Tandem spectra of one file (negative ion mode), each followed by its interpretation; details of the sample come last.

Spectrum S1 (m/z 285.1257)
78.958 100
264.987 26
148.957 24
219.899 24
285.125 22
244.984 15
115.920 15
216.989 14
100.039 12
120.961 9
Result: Ion formula probably C14H22O4P-. The spectrum may be mixed. Retention 458 s. Energy setting: 40.

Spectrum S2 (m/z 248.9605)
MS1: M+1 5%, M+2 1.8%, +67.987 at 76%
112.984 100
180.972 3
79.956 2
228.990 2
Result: Reads as salt cluster ion (C4O4F6Na-). Retention 462 s. Energy setting: 40.

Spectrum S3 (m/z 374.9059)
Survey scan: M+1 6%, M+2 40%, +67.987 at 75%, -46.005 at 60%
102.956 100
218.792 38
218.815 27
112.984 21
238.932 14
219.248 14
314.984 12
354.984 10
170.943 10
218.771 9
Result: Reads as inorganic or metal-containing ion. Retention 461 s. Energy setting: 40.

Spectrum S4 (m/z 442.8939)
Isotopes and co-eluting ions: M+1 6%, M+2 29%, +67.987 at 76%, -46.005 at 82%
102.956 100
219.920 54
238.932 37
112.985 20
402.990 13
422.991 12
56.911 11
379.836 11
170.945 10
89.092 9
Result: Reads as inorganic or metal-containing ion. Retention 459 s. Energy setting: 40.

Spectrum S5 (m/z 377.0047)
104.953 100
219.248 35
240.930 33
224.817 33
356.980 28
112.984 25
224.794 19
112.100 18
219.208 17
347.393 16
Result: Reads as inorganic or metal-containing ion. The spectrum may be mixed. Retention 457 s. Energy setting: 40.

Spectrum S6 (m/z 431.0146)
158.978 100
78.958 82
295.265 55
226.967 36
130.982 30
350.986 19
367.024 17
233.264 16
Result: Reads as inorganic or metal-containing ion. The spectrum may be mixed. Retention 460 s. Energy setting: 40.

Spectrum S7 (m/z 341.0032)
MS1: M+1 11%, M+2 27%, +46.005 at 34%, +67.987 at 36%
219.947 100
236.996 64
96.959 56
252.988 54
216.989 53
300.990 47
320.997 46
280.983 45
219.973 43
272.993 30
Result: Neutral losses: HF to 320.997, C2H4O2 to 280.983. Retention 462 s. Energy setting: 40.

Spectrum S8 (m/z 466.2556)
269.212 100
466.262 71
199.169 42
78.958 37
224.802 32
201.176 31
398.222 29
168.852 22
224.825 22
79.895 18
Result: Ranked ion formulas (unconfirmed): C21H41NO8P- (63% of fragment height). Assuming C21H41NO8P-: peaks explained: 269.212 C16H29O3-, 199.169 C12H23O2-, 78.958 O3P-. The spectrum may be mixed. Retention 458 s. Energy setting: 40.

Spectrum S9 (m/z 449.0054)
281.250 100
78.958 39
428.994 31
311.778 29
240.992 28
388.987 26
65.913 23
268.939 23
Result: Neutral losses: HF to 428.994. The spectrum may be mixed. Retention 458 s. Energy setting: 40.

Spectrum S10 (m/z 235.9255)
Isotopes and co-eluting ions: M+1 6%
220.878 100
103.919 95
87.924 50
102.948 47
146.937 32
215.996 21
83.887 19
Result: Reads as inorganic or metal-containing ion. Retention 460 s. Energy setting: 40.

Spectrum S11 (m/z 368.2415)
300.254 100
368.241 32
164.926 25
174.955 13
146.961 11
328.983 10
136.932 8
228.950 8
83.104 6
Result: Ion formula probably C18H35NNaO5-. This ion alone may not settle the call. The spectrum may be mixed. Retention 460 s. Energy setting: 40.
Peak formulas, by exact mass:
368.241 = C18H35NNaO5- (precursor)
300.254 = C17H34NO3-

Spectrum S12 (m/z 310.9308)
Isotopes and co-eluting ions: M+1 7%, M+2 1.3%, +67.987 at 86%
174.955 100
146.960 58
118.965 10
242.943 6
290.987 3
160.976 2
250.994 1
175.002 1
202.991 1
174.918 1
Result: Reads as inorganic or metal-containing ion. Retention 458 s. Energy setting: 40.

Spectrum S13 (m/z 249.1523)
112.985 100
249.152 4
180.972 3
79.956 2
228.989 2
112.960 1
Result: Composition C12H25O3S-; not identified further. Some main peaks are unassigned, so the spectrum may be mixed. The spectrum may be mixed. Retention 462 s. Energy setting: 40.

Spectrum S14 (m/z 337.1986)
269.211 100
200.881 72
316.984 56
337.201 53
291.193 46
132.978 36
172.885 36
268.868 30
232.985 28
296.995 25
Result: Ion formula probably C19H29O5-. Some main peaks are unassigned, so the spectrum may be mixed. The spectrum may be mixed. Retention 461 s. Energy setting: 40.

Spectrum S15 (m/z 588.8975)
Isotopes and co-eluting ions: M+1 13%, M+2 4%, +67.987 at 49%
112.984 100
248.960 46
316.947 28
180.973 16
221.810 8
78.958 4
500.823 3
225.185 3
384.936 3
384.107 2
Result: Reads as inorganic or metal-containing ion. Retention 463 s. Energy setting: 40.

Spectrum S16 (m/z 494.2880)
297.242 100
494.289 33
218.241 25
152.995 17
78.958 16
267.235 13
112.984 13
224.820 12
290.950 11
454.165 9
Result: Ion formula probably C23H45NO8P-. The spectrum may be mixed. Retention 461 s. Energy setting: 40.
Peak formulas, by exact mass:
494.289 = C23H45NO8P- (precursor)
297.242 = C18H33O3-
152.995 = C3H6O5P-
78.958 = O3P-

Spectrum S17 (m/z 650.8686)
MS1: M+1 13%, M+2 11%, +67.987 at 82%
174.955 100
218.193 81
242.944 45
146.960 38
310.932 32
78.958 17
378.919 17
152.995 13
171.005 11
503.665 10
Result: Reads as inorganic or metal-containing ion. Retention 460 s. Energy setting: 40.

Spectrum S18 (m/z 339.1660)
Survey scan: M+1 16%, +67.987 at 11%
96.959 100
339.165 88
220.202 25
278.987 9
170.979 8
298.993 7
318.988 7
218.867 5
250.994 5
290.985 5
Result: C15H31O4S2-; most likely C15H32O4S2 as [M-H]-. No structure assigned. Retention 463 s. Energy setting: 40.
Peak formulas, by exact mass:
339.165 = C15H31O4S2- (precursor)
170.979 = C3H7O4S2-
96.959 = HO4S-
Candidates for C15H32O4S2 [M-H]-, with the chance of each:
CCCCCCCCCCCCSCCCOS(=O)(=O)O (in silico), p=0.19
none of these, p=0.81

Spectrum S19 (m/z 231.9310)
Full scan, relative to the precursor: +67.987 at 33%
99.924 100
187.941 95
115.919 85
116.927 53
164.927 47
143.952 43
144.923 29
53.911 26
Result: Reads as inorganic or metal-containing ion. Retention 462 s. Energy setting: 40.

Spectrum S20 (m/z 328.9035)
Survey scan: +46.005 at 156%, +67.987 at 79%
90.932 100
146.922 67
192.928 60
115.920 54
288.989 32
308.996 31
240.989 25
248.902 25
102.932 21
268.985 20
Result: Reads as inorganic or metal-containing ion. Retention 458 s. Energy setting: 40.

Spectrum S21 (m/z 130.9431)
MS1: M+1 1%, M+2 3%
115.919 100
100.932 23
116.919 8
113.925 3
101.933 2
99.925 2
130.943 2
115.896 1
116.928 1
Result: Reads as inorganic or metal-containing ion. Retention 460 s. Energy setting: 40.

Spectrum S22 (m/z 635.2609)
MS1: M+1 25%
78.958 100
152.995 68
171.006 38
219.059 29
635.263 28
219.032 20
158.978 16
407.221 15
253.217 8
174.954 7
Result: Ranked ion formulas (unconfirmed): C25H49O14P2- (95% of fragment height). Top candidate: [M-H]- of C25H50O14P2. Assuming C25H49O14P2-: fragment formulas: 253.217 C16H29O2-, 219.032 C8H13O3P2-, 174.954 CH5O6P2-, 158.978 CH3O9-, 152.995 C3H6O5P-, 78.958 O3P-. Retention 460 s. Energy setting: 40.

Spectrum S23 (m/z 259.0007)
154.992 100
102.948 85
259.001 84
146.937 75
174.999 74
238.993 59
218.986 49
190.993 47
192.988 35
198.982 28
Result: Reads as copper adduct ion (CuC6H11N3O3Na-). The spectrum may be mixed. Retention 458 s. Energy setting: 40.

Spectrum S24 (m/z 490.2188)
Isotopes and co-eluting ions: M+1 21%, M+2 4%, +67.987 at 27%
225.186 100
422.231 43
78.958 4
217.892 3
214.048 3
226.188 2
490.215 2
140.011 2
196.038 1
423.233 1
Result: Tentatively the lipid LPE 14:1 (C19H38NO7P, [M-H+HCOONa]-). This ion alone may not settle the call. Retention 462 s. Energy setting: 40.
Peak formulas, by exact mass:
490.215 = C20H38NNaO9P- (precursor)
225.186 = C14H25O2-

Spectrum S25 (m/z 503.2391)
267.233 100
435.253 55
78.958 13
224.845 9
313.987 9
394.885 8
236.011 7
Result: Likely the lipid LPA 18:1 (C21H41O7P, [M-H+HCOONa]-). This ion alone may not settle the call. The spectrum may be mixed. Retention 460 s. Energy setting: 40.
Peak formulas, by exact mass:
267.233 = C17H31O2-
78.958 = O3P-

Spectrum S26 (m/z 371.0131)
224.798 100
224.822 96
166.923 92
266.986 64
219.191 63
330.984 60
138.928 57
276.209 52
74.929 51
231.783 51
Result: Reads as inorganic or metal-containing ion. The spectrum may be mixed. Retention 460 s. Energy setting: 40.

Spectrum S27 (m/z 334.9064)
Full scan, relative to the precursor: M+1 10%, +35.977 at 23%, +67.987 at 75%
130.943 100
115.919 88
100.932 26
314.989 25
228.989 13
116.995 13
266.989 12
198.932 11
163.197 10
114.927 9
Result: Reads as inorganic or metal-containing ion. Retention 458 s. Energy setting: 40.

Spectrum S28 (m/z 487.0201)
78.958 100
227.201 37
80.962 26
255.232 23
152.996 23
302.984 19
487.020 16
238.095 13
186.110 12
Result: Reads as inorganic or metal-containing ion. This scan alone may not settle the call. The spectrum may be mixed. Retention 459 s. Energy setting: 40.

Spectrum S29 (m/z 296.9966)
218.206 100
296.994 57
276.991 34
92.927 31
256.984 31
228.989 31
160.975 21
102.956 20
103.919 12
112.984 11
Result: Reads as inorganic or metal-containing ion. This scan alone may not settle the call. The spectrum may be mixed. Retention 459 s. Energy setting: 40.

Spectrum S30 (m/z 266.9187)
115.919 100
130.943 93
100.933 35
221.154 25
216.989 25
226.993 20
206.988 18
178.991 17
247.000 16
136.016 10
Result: Reads as metal adduct ion. The spectrum may be mixed. Retention 460 s. Energy setting: 40.

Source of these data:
Sample origin: Edwardsiella tarda
MS platform: Agilent 6470A
Material: Bacterial cells
Strain: ATCC 15947
Treatment: exogenous L-arginine
Medium: M9 minimal medium
Time: 5 h
Sample: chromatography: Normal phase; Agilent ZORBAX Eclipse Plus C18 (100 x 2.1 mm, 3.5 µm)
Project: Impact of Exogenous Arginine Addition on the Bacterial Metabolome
